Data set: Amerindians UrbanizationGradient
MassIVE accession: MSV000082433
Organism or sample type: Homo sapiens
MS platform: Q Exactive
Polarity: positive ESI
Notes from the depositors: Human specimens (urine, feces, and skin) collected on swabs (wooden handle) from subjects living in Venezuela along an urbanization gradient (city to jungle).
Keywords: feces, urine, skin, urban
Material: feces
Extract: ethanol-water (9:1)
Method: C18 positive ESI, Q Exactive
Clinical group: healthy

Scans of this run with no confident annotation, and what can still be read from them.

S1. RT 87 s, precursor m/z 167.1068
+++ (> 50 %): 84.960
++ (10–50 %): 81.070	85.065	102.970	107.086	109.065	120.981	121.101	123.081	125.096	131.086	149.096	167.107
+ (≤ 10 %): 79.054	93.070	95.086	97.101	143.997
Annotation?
C10H15O2+; most likely C10H14O2 as [M+H]+. No structure assigned. (p = 0.84).
Assigned peaks: 167.107 C10H15O2+ precursor | 149.096 C10H13O+ | 131.086 C10H11+ | 125.096 C8H13O+ | 123.081 C8H11O+ | 109.065 C7H9O+ | 107.086 C8H11+ | 97.101 C7H13+ | 95.086 C7H11+ | 93.070 C7H9+ | 85.065 C5H9O+ | 81.070 C6H9+ | 79.054 C6H7+

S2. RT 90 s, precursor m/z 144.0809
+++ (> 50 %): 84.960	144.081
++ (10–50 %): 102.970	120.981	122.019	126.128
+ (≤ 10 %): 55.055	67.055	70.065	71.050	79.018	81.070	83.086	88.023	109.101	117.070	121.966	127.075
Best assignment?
Ion formula probably C10H10N+. This scan alone may not settle the call. Some main peaks are unassigned, so the spectrum may be mixed.

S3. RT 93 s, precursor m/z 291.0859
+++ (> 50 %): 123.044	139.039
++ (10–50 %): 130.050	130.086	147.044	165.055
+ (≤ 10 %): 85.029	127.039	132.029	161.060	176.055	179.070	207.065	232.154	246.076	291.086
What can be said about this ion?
Likely epicatechin, Oc1cc(O)c2c(c1)OC(c1ccc(O)c(O)c1)C(O)C2 (C15H14O6, [M+H]+). Likely class: Flavonoids. (p = 0.81).
Possible structures for C15H14O6 [M+H]+ (probability): 81% epicatechin, Oc1cc(O)c2c(c1)OC(c1ccc(O)c(O)c1)C(O)C2 | 19% none of these
Assigned peaks: 291.086 C15H15O6+ precursor | 207.065 C11H11O4+ | 165.055 C9H9O3+ | 161.060 C10H9O2+ | 147.044 C9H7O2+ | 139.039 C7H7O3+ | 127.039 C6H7O3+ | 123.044 C7H7O2+ | 85.029 C4H5O2+

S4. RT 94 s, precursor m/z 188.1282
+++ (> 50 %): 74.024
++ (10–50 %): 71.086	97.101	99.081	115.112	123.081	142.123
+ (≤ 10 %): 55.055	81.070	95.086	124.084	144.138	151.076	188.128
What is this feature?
Likely 2-amino-4-oxononanoic acid, CCCCCC(=O)CC(N)C(=O)O (C9H17NO3, [M+H]+). Likely class: Carboxylic acids and derivatives. (p = 0.70).
Possible structures for C9H17NO3 [M+H]+ (probability): 70% 2-amino-4-oxononanoic acid, CCCCCC(=O)CC(N)C(=O)O | 30% none of these
Assigned peaks: 188.128 C9H18NO3+ precursor | 144.138 C8H18NO+ | 142.123 C8H16NO+ | 123.081 C8H11O+ | 115.112 C7H15O+ (piece *CC(=O)CCCCC) | 99.081 C6H11O+ (piece *C(=O)CCCCC) | 97.101 C7H13+ | 95.086 C7H11+ | 81.070 C6H9+ | 74.024 C2H4NO2+ | 71.086 C5H11+ (piece *CCCCC) | 55.055 C4H7+

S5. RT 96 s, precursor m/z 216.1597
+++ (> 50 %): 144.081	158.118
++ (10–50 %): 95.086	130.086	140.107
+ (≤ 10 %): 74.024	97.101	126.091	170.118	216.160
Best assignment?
Ion formula probably C11H22NO3+. (p = 0.80).
Assigned peaks: 216.160 C11H22NO3+ precursor | 170.118 C9H16NO2+ | 158.118 C8H16NO2+ | 140.107 C8H14NO+ | 130.086 C6H12NO2+ | 126.091 C7H12NO+ | 97.101 C7H13+ | 95.086 C7H11+ | 74.024 C2H4NO2+

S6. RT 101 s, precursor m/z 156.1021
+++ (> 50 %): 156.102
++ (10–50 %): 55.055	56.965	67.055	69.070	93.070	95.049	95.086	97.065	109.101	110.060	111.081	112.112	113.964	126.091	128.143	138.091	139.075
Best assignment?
Ion formula C8H14NO2+; adduct and structure open. (p = 0.99).
Assigned peaks: 156.102 C8H14NO2+ precursor | 139.075 C8H11O2+ | 138.091 C8H12NO+ | 126.091 C7H12NO+ | 112.112 C7H14N+ | 111.081 C7H11O+ | 110.060 C6H8NO+ | 97.065 C6H9O+ | 95.086 C7H11+ | 95.049 C6H7O+ | 93.070 C7H9+ | 69.070 C5H9+ | 67.055 C5H7+ | 55.055 C4H7+

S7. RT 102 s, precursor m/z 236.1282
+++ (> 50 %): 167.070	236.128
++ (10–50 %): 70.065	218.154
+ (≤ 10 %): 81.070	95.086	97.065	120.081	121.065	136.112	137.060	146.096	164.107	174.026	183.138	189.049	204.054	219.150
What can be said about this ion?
Ion formula probably C13H18NO3+. (p = 0.88).
Assigned peaks: 236.128 C13H18NO3+ precursor | 167.070 C9H11O3+ | 164.107 C10H14NO+ | 146.096 C10H12N+ | 137.060 C8H9O2+ | 136.112 C9H14N+ | 121.065 C8H9O+ | 120.081 C8H10N+ | 97.065 C6H9O+ | 95.086 C7H11+ | 81.070 C6H9+ | 70.065 C4H8N+

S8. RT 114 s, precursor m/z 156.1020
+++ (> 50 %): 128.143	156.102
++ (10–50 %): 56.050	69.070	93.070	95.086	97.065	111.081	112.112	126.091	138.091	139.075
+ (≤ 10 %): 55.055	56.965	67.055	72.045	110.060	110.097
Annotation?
Ion formula C8H14NO2+; adduct and structure open. (p = 0.99).
Assigned peaks: 156.102 C8H14NO2+ precursor | 139.075 C8H11O2+ | 138.091 C8H12NO+ | 126.091 C7H12NO+ | 112.112 C7H14N+ | 111.081 C7H11O+ | 110.097 C7H12N+ | 110.060 C6H8NO+ | 97.065 C6H9O+ | 95.086 C7H11+ | 93.070 C7H9+ | 72.045 C3H6NO+ | 69.070 C5H9+ | 67.055 C5H7+ | 56.050 C3H6N+ | 55.055 C4H7+

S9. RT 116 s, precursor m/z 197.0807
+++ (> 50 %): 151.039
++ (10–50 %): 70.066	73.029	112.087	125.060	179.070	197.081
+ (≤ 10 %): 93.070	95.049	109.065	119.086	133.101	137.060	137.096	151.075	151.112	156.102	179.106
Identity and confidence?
Neutral losses: H2O to 179.070, C2H6O to 151.039. Small ions: 73.029 C3H5O2+.

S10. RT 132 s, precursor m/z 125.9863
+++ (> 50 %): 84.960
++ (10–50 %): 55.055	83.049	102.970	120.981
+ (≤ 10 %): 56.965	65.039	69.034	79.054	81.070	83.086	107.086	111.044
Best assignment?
No annotation.

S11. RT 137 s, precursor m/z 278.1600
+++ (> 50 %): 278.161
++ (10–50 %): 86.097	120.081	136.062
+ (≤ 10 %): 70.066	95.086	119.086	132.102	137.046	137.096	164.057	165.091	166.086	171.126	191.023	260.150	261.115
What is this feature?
Ion formula probably C13H20N5O2+. This scan alone may not settle the call. (p = 0.72).
Assigned peaks: 278.161 C13H20N5O2+ precursor | 260.150 C13H18N5O+ | 166.086 C9H12NO2+ | 164.057 C6H6N5O+ | 137.096 C9H13O+ | 137.046 C5H5N4O+ | 136.062 C5H6N5+ | 120.081 C8H10N+ | 119.086 C9H11+ | 86.097 C5H12N+

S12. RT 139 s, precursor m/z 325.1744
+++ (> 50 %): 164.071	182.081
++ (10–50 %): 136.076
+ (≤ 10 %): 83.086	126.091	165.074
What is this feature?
Ion formula probably C16H25N2O5+. This spectrum alone may not be enough to confirm it. (p = 0.52).
Assigned peaks: 182.081 C9H12NO3+ | 164.071 C9H10NO2+ | 136.076 C8H10NO+ | 126.091 C7H12NO+ | 83.086 C6H11+

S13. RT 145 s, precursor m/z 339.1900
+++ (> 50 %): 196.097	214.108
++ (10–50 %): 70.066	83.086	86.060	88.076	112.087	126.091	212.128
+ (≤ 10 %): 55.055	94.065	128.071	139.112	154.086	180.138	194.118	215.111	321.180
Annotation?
Formula candidates: C17H27N2O5+ 0.80. If right, neutral C17H26N2O5, [M+H]+. Assuming C17H27N2O5+: assigned ions: 321.180 C17H25N2O4+, 214.108 C10H16NO4+, 212.128 C11H18NO3+, 196.097 C10H14NO3+, 194.118 C11H16NO2+, 180.138 C11H18NO+, 139.112 C9H15O+, 128.071 C6H10NO2+, 126.091 C7H12NO+, 88.076 C4H10NO+, 86.060 C4H8NO+, 83.086 C6H11+, 70.066 C4H8N+, 55.055 C4H7+.

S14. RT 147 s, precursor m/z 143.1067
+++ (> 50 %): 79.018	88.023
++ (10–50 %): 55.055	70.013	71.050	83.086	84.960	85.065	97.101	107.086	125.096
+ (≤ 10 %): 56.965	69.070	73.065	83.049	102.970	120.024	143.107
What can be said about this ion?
C8H15O2+; most likely C8H14O2 as [M+H]+. No structure assigned. Some main peaks are unassigned, so the spectrum may be mixed.

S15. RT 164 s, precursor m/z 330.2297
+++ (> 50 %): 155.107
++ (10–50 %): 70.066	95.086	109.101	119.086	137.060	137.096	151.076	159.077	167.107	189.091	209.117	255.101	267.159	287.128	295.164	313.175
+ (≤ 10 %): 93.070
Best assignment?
Small ions: 119.086 C9H11+, 109.101 C8H13+, 95.086 C7H11+, 93.070 C7H9+, 70.066 C4H8N+.

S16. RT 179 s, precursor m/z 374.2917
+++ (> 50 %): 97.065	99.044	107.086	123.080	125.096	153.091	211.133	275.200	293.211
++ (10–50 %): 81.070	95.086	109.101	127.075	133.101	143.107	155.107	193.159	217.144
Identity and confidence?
Small ions: 155.107 C9H15O2+, 109.101 C8H13+, 107.086 C8H11+, 97.065 C6H9O+, 95.086 C7H11+, 81.070 C6H9+. Formula candidates: C20H40NO5+ 0.36.

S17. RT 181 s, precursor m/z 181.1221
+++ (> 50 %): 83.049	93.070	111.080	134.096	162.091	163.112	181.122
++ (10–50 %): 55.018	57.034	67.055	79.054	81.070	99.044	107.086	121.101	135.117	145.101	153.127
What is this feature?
Neutral losses: H2O to 163.112, CO to 153.127, 2 H2O to 145.101, CH2O2 to 135.117. Small ions: 135.117 C10H15+, 134.096 C9H12N+, 107.086 C8H11+, 93.070 C7H9+, 83.049 C5H7O+, 81.070 C6H9+, 79.054 C6H7+, 67.055 C5H7+, 57.034 C3H5O+, 55.018 C3H3O+.

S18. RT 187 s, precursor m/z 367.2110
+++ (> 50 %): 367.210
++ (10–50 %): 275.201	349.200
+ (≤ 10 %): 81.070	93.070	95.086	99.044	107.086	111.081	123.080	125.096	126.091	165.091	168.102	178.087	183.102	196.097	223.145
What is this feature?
Ion formula probably C20H31O6+. (p = 0.70).
Assigned peaks: 367.210 C20H31O6+ precursor | 349.200 C20H29O5+ | 275.201 C18H27O2+ | 183.102 C10H15O3+ | 165.091 C10H13O2+ | 125.096 C8H13O+ | 123.080 C8H11O+ | 111.081 C7H11O+ | 107.086 C8H11+ | 99.044 C5H7O2+ | 95.086 C7H11+ | 93.070 C7H9+ | 81.070 C6H9+

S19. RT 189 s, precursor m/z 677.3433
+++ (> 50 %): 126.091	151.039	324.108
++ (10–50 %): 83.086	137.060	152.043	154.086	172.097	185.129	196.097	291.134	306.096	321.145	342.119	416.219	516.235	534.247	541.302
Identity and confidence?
Small ions: 154.086 C8H12NO2+, 83.086 C6H11+.

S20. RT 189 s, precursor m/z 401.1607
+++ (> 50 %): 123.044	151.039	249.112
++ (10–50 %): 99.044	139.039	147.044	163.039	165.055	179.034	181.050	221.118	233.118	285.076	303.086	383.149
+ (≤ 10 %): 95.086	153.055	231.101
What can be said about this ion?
Ion formula probably C22H25O7+. This scan alone may not settle the call. (p = 0.86).
Assigned peaks: 383.149 C22H23O6+ | 303.086 C16H15O6+ | 285.076 C16H13O5+ | 249.112 C14H17O4+ | 233.118 C14H17O3+ | 231.101 C14H15O3+ | 221.118 C13H17O3+ | 181.050 C9H9O4+ | 179.034 C9H7O4+ | 165.055 C9H9O3+ | 163.039 C9H7O3+ | 153.055 C8H9O3+ | 151.039 C8H7O3+ | 147.044 C9H7O2+ | 139.039 C7H7O3+ | 123.044 C7H7O2+ | 99.044 C5H7O2+ | 95.086 C7H11+

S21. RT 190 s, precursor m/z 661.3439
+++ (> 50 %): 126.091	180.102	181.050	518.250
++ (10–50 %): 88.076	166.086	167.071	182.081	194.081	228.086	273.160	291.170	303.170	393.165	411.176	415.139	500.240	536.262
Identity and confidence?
Ion formula probably C33H49N4O10+. This scan alone may not settle the call. (p = 0.68).
Assigned peaks: 536.262 C26H38N3O9+ | 518.250 C26H36N3O8+ | 500.240 C26H34N3O7+ | 415.139 C22H23O8+ | 411.176 C19H27N2O8+ | 393.165 C19H25N2O7+ | 303.170 C17H23N2O3+ | 291.170 C16H23N2O3+ | 273.160 C16H21N2O2+ | 228.086 C10H14NO5+ | 194.081 C10H12NO3+ | 182.081 C9H12NO3+ | 181.050 C9H9O4+ | 180.102 C10H14NO2+ | 167.071 C9H11O3+ | 166.086 C9H12NO2+ | 126.091 C7H12NO+ | 88.076 C4H10NO+

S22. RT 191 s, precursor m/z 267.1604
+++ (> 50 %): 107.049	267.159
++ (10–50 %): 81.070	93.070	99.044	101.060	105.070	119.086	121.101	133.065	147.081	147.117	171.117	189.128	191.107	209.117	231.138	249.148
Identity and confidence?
Ion formula C15H23O4+; adduct and structure open. This scan alone may not settle the call. (p = 0.91).
Assigned peaks: 267.159 C15H23O4+ precursor | 249.148 C15H21O3+ | 231.138 C15H19O2+ | 209.117 C12H17O3+ | 191.107 C12H15O2+ | 189.128 C13H17O+ | 171.117 C13H15+ | 147.117 C11H15+ | 147.081 C10H11O+ | 133.065 C9H9O+ | 119.086 C9H11+ | 107.049 C7H7O+ | 105.070 C8H9+ | 101.060 C5H9O2+ | 99.044 C5H7O2+ | 93.070 C7H9+ | 81.070 C6H9+

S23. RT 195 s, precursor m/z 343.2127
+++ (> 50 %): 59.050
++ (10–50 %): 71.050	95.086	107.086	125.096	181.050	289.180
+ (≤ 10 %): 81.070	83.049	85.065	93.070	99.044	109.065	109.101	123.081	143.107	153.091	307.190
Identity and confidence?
Ion formula probably C18H31O6+. (p = 0.78).
Assigned peaks: 307.190 C18H27O4+ | 289.180 C18H25O3+ | 181.050 C9H9O4+ | 153.091 C9H13O2+ | 143.107 C8H15O2+ | 125.096 C8H13O+ | 123.081 C8H11O+ | 109.101 C8H13+ | 109.065 C7H9O+ | 107.086 C8H11+ | 99.044 C5H7O2+ | 95.086 C7H11+ | 93.070 C7H9+ | 85.065 C5H9O+ | 83.049 C5H7O+ | 81.070 C6H9+ | 71.050 C4H7O+ | 59.050 C3H7O+

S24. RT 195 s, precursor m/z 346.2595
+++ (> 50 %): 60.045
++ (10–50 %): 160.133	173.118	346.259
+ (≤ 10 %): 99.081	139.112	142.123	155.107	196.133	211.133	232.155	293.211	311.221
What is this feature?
Ion formula probably C18H36NO5+. This scan alone may not settle the call. (p = 0.74).
Assigned peaks: 346.259 C18H36NO5+ precursor | 311.221 C18H31O4+ | 293.211 C18H29O3+ | 232.155 C11H22NO4+ | 173.118 C9H17O3+ | 160.133 C8H18NO2+ | 155.107 C9H15O2+

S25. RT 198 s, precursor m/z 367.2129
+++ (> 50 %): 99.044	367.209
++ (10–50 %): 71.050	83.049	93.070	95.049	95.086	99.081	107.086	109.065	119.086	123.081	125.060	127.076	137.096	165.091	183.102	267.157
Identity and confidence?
Formula candidates: C20H31O6+ 0.67; C21H27N4O2+ 0.24; C17H35O6S+ 0.09. Assuming C20H31O6+: assigned ions: 183.102 C10H15O3+, 165.091 C10H13O2+, 137.096 C9H13O+, 127.076 C7H11O2+, 125.060 C7H9O2+, 123.081 C8H11O+, 119.086 C9H11+, 109.065 C7H9O+, 107.086 C8H11+, 99.081 C6H11O+, 99.044 C5H7O2+, 95.086 C7H11+, 95.049 C6H7O+, 93.070 C7H9+, 83.049 C5H7O+, 71.050 C4H7O+. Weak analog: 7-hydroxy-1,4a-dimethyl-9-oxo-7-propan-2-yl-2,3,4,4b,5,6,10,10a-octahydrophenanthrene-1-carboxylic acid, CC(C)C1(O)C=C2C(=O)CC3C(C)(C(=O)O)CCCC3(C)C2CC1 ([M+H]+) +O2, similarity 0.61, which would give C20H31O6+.
